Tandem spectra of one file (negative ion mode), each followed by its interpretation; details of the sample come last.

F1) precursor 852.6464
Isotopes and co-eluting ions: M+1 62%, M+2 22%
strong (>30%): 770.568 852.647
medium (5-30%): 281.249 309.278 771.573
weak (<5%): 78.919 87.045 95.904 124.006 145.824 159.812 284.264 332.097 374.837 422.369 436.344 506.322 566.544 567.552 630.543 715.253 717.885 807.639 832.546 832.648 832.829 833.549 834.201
Ion formula probably C49H91NO8P-. Another ion of the same compound would help confirm this. Confidence 0.62. Retention time: 698 s. CE 20.
Peaks:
m/z 852.647 C49H91NO8P- precursor
m/z 770.568 C43H81NO8P-
m/z 506.322 C25H49NO7P-
m/z 436.344 C26H46NO4-
m/z 309.278 C20H37O2-
m/z 281.249 C18H33O2-
m/z 87.045 C4H7O2-

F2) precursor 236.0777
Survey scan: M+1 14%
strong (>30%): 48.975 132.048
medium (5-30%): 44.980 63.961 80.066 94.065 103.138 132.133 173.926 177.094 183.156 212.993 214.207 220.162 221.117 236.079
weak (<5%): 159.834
Formula candidates: C12H14NO2S-, score 0.33. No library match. Retention time: 688 s. CE 20.

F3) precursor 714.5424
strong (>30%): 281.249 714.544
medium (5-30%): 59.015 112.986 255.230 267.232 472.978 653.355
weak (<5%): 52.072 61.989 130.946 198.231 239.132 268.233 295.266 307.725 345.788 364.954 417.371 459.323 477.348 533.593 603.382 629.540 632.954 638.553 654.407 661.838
Formula candidates: C40H77NO7P-, score 0.67. Top candidate: [M-H]- of C40H78NO7P. Assuming C40H77NO7P-: peaks explained: 459.323 C25H48O5P-, 417.371 C28H49O2-, 295.266 C19H35O2-, 281.249 C18H33O2-, 267.232 C17H31O2-, 255.230 C16H31O2-, 112.986 C4HO4-, 59.015 C2H3O2-. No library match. Retention time: 698 s. CE 20.

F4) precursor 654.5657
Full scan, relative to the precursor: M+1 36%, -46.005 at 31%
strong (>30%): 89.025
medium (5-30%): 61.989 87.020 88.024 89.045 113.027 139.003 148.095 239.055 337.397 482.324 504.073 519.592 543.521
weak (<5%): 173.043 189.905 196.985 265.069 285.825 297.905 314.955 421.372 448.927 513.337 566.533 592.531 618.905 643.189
Formula candidates: C39H76NO6-, score 0.66. Assuming C39H76NO6-: fragment formulas: 592.531 C37H70NO4-, 519.592 C37H75-, 89.025 C3H5O3-. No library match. Retention time: 684 s. CE 20.

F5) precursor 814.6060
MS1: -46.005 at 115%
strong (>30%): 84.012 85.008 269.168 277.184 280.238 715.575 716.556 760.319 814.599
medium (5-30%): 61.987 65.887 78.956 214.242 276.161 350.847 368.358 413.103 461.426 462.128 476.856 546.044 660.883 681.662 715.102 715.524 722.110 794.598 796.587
Neutral losses: H2O to 796.587, HF to 794.598. No formula scored well. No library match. Retention time: 541 s. CE 20.

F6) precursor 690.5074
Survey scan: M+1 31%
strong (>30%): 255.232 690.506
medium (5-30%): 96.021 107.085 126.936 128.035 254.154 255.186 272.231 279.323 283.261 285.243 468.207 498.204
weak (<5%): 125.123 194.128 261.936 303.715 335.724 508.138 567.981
Ion formula probably C37H73NO8P-. Confidence 0.61. Retention time: 566 s. CE 20.
Peaks:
m/z 690.506 C37H73NO8P- precursor
m/z 285.243 C17H33O3-
m/z 283.261 C18H35O2-
m/z 255.232 C16H31O2-
m/z 128.035 C5H6NO3-
m/z 107.085 C8H11-

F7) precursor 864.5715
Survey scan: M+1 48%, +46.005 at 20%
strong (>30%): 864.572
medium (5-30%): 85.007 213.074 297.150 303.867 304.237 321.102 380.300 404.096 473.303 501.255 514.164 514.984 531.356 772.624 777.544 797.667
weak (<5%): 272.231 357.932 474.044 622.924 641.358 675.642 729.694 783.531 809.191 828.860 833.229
Ion formula probably C46H84NNaO10P-. Another ion of the same compound would help confirm this. Retention time: 694 s. CE 20.

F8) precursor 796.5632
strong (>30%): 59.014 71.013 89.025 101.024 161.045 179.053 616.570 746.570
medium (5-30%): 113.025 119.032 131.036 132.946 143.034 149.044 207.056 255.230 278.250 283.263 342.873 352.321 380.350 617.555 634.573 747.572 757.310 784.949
No formula scored well. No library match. The spectrum may be mixed. Retention time: 685 s. CE 20.

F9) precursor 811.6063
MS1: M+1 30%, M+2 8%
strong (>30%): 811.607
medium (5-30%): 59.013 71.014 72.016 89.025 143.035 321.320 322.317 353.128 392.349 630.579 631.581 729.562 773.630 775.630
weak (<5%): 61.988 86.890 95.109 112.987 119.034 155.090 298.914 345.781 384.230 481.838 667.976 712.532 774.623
Neutral losses: HCl to 775.630. No formula scored well. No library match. Retention time: 697 s. CE 20.

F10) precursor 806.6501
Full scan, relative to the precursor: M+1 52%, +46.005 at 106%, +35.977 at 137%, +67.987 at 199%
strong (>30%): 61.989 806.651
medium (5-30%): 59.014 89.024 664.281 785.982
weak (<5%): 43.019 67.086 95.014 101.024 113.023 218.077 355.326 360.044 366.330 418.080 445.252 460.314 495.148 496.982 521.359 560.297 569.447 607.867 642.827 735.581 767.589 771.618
Ion formula probably C48H88NO8-. Confidence 0.57. Retention time: 699 s. CE 20.
Peaks:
m/z 806.651 C48H88NO8- precursor
m/z 771.618 C48H83O7-
m/z 735.581 C44H79O8-
m/z 569.447 C33H61O7-
m/z 113.023 C5H5O3-
m/z 101.024 C4H5O3-
m/z 95.014 C5H3O2-
m/z 89.024 C3H5O3-
m/z 59.014 C2H3O2-
m/z 43.019 C2H3O-

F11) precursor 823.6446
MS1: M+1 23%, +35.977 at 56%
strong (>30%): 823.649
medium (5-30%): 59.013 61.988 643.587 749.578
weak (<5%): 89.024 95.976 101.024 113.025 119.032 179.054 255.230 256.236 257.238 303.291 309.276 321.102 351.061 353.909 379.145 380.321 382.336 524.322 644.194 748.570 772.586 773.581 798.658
Neutral losses: C6H12O6 to 643.587. No formula scored well. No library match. Retention time: 686 s. CE 20.

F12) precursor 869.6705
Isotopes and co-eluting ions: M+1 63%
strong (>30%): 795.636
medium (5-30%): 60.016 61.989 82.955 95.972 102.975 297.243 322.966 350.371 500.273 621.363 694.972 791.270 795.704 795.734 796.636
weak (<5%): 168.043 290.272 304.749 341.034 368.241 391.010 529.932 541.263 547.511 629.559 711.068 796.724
Ion formula probably C49H94N2O8P-. Confidence 0.78. Retention time: 695 s. CE 20.
Peaks:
m/z 500.273 C25H43NO7P-
m/z 290.272 C16H36NO3-
m/z 168.043 C4H11NO4P-

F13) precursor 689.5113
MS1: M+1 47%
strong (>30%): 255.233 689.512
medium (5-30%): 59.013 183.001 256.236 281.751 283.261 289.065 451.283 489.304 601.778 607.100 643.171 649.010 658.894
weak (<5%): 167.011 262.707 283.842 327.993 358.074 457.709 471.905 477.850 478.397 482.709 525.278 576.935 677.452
Ion C38H74O8P-, likely [M-H]- of C38H75O8P; structure open. Confidence 0.86. Retention time: 584 s. CE 20.
Candidates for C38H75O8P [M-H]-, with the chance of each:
CCCCCCCCCCCCCCCC(=O)OCC(COP(=O)(O)OCCC)OC(=O)CCCCCCCCCCCCCCC, p=0.29
CCCCCCCCCCCCCCCCCC(=O)OC(COC(=O)CCCCCCCCCCCCCCC)COP(=O)(O)OC, p=0.27
CCCCCCCCCCCCCCCC(=O)OCC(COP(=O)(O)OC(C)C)OC(=O)CCCCCCCCCCCCCCC, p=0.04
something else, p=0.40
Peaks:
m/z 689.512 C38H74O8P- precursor
m/z 489.304 C25H46O7P-
m/z 451.283 C22H44O7P-
m/z 283.261 C18H35O2-
m/z 255.233 C16H31O2-
m/z 167.011 C4H8O5P-
m/z 59.013 C2H3O2-

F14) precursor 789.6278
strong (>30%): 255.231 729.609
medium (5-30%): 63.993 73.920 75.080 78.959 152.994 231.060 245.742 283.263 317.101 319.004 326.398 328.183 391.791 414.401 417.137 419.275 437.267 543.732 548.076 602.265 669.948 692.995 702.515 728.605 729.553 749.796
Neutral losses: C2H4O2 to 729.609. No formula scored well. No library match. The spectrum may be mixed. Retention time: 623 s. CE 20.

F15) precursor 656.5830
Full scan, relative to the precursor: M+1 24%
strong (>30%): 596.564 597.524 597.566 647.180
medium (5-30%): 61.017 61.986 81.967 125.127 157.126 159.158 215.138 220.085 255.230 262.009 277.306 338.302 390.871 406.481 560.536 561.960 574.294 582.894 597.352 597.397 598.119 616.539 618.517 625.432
Ion formula probably C39H78NO6-. Much of the strong signal is not assigned to this ion. Retention time: 690 s. CE 20.

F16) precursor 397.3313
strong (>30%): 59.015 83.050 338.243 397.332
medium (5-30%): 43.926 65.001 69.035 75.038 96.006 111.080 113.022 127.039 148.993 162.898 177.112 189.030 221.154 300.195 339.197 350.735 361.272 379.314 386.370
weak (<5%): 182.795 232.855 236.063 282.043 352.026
Ion formula probably C24H45O4-. Confidence 0.57. Retention time: 693 s. CE 20.
Candidates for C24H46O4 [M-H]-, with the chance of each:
6-octadecoxy-6-oxohexanoic acid, CCCCCCCCCCCCCCCCCCOC(=O)CCCCC(=O)O, p=0.14
6-(16-methylheptadecoxy)-6-oxohexanoic acid, CC(C)CCCCCCCCCCCCCCCOC(=O)CCCCC(=O)O, p=0.06
something else, p=0.80
Peaks:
m/z 397.332 C24H45O4- precursor
m/z 127.039 C6H7O3-
m/z 113.022 C5H5O3-
m/z 111.080 C7H11O-
m/z 83.050 C5H7O-
m/z 69.035 C4H5O-
m/z 59.015 C2H3O2-

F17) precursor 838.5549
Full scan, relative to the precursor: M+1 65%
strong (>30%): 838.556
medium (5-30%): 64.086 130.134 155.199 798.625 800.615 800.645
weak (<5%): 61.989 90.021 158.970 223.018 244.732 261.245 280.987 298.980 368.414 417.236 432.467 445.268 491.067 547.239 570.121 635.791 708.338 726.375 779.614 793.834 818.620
Ion formula probably C44H82NNaO10P-. Another ion of the same compound would help confirm this. Retention time: 693 s. CE 20.

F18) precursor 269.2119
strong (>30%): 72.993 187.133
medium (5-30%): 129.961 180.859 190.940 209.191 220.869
Formula candidates: C16H29O3-, score 0.48. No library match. The spectrum may be mixed. Retention time: 666 s. CE 20.

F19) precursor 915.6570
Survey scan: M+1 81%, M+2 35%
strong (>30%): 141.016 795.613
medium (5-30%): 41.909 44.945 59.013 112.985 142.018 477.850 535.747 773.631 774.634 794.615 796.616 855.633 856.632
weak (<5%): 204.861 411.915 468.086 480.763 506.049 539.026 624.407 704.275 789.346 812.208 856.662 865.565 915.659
Neutral losses: C2H4O2 to 855.633, C2H8NO4P to 774.634. No formula scored well. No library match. Retention time: 696 s. CE 20.

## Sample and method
Study organism: Mesocricetus auratus
Acquired on: Agilent 6545 QTOF
Run details: chromatography: Reversed phase; Agilent InfinityLab Poroshell 120 EC-C18 (100 x 3mm,2.7um); material: Brain
Data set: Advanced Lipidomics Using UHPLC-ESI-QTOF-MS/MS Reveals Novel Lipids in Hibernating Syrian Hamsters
